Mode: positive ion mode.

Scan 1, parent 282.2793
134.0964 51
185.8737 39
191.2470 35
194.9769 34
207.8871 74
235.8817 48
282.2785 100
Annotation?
Tentative composition C18H36NO+. Eluted at 943 s.

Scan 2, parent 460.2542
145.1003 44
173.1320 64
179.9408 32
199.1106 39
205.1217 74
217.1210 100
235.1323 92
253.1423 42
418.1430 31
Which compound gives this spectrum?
Tentative composition C22H38NO9+. Estimated probability 0.51. Eluted at 470 s.

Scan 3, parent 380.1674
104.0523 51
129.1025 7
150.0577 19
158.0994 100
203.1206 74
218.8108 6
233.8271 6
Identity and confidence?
Likely formula C15H29N3O4S2 ([M+H]+, ion C15H30N3O4S2+). Estimated probability 0.74. Eluted at 453 s.
Chance of each structure for C15H29N3O4S2 [M+H]+: Val-Met-Met, CSCCC(NC(=O)C(CCSC)NC(=O)C(N)C(C)C)C(=O)O 0.27; Met-Val-Met, CSCCC(N)C(=O)NC(C(=O)NC(CCSC)C(=O)O)C(C)C 0.15; Met-Met-Val, CSCCC(N)C(=O)NC(CCSC)C(=O)NC(C(=O)O)C(C)C 0.05; none of these 0.53

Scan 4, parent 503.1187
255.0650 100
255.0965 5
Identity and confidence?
Tentatively Malonyldaidzin, O=C(O)CC(=O)OCC1OC(Oc2ccc3c(=O)c(-c4ccc(O)cc4)coc3c2)C(O)C(O)C1O or a related isomer (C24H22O12, [M+H]+). Estimated probability 0.54. Eluted at 670 s.
Chance of each structure for C24H22O12 [M+H]+: O=C(O)CC(=O)OC1C(Oc2ccc3c(=O)c(-c4ccc(O)cc4)coc3c2)OC(CO)C(O)C1O 0.26; O=C(O)CC(=O)OCC1OC(Oc2cc(O)c3c(=O)c(-c4ccccc4)coc3c2)C(O)C(O)C1O 0.10; Malonyldaidzin, O=C(O)CC(=O)OCC1OC(Oc2ccc3c(=O)c(-c4ccc(O)cc4)coc3c2)C(O)C(O)C1O 0.09; O=C(O)CC(=O)Oc1ccc(-c2coc3cc(OC4OC(CO)C(O)C(O)C4O)ccc3c2=O)cc1 0.03; none of these 0.52

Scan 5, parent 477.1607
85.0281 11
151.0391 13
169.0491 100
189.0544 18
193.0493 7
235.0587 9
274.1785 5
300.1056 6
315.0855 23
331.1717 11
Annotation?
Likely formula C20H28O13 ([M+H]+, ion C20H29O13+). Class: Organooxygen compounds. Estimated probability 0.88. Eluted at 497 s.
Chance of each structure for C20H28O13 [M+H]+: CC(=O)c1c(O)cc(OC2OC(CO)C(O)C(O)C2OC2OC(C)C(O)C(O)C2O)cc1O 0.11; CC(=O)c1c(O)cc(OC2OC(COC3OC(C)C(O)C(O)C3O)C(O)C(O)C2O)cc1O (in silico) 0.09; none of these 0.80

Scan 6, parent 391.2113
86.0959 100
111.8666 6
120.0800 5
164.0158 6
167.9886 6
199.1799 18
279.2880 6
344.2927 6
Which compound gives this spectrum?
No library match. No formula scored well. Low-mass fragments fit 120.0800 C8H10N+, 86.0959 C5H12N+. Often a marker: 86.0959 (leucine or isoleucine immonium); isomers are possible. Eluted at 576 s.

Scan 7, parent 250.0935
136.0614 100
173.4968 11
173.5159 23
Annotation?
Tentative composition C10H12N5O3+. Estimated probability 0.89. Eluted at 198 s.
Chance of each structure for C10H11N5O3 [M+H]+: Nc1ncnc2c1ncn2C1OC(CO)C2OC21 0.23; 2-(6-aminopurin-9-yl)-5-methylideneoxolane-3,4-diol, C=C1OC(n2cnc3c(N)ncnc32)C(O)C1O 0.05; Nc1ncnc2c1ncn2C1OC(CO)=CC1O 0.04; none of these 0.68

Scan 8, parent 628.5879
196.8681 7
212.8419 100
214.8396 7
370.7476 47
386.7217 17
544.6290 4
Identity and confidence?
Reads as inorganic or metal-containing ion. Estimated probability 0.65. Eluted at 97 s.

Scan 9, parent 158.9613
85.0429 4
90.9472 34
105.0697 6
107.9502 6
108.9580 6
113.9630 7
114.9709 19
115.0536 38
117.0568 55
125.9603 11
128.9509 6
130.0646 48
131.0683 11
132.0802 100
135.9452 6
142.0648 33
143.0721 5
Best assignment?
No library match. No formula scored well. Precursor loses CO2 to 114.9709. Eluted at 338 s.

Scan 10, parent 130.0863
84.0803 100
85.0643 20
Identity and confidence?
Likely formula C6H11NO2 ([M+H]+, ion C6H12NO2+). Class: Carboxylic acids and derivatives. Estimated probability 0.78. Eluted at 112 s.
Chance of each structure for C6H11NO2 [M+H]+: cycloleucine, NC1(C(=O)O)CCCC1 0.09; Pipecolic acid, O=C(O)C1CCCCN1 0.04; none of these 0.87

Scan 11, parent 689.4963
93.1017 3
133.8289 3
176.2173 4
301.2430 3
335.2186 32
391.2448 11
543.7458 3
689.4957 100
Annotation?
Likely formula C39H70O8 ([M+Na]+, ion C39H70NaO8+). A better scan would help confirm this. Estimated probability 0.77. Eluted at 1035 s.

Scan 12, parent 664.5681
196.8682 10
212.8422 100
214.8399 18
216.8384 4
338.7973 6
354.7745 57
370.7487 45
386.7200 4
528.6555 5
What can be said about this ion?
Reads as inorganic or metal-containing ion. Estimated probability 0.65. Eluted at 95 s.

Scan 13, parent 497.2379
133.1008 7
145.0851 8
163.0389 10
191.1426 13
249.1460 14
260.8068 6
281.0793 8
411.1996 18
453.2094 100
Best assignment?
Ion formula C25H37O10+; adduct and structure open. Class: Fatty Acyls. A better scan would help confirm this. Estimated probability 0.96. Eluted at 604 s.

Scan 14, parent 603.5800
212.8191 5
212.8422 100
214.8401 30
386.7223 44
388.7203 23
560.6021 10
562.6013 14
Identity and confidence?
Reads as inorganic or metal-containing ion. Estimated probability 0.65. Eluted at 96 s.

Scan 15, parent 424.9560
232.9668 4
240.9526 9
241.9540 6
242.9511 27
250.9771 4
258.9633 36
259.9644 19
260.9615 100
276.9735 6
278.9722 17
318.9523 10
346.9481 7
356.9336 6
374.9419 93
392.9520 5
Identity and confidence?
Reads as inorganic or metal-containing ion. Estimated probability 0.80. Eluted at 91 s.

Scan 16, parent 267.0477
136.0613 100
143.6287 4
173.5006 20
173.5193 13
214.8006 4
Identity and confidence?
Tentative composition C10H12NaO7+. Another ion of the same compound would help confirm this. Some main peaks are unassigned, so the spectrum may be mixed. Eluted at 126 s.

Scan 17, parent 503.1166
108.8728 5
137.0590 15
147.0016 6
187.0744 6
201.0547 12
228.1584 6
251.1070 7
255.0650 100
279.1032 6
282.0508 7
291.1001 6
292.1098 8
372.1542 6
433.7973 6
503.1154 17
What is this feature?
Tentative composition C22H24NaO12+. Another ion of the same compound would help confirm this. Estimated probability 0.87. Eluted at 562 s.

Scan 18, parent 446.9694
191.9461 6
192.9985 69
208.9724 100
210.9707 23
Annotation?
Reads as inorganic or metal-containing ion. Estimated probability 0.65. Eluted at 100 s.

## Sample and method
Instrument: Orbitrap Fusion
Preparation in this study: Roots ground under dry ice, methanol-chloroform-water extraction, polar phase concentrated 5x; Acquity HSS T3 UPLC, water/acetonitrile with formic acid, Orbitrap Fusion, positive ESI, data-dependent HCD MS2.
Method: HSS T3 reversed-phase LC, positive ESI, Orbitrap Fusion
Run type: pooled QC
Dataset: Sorghum Root Metabolomics
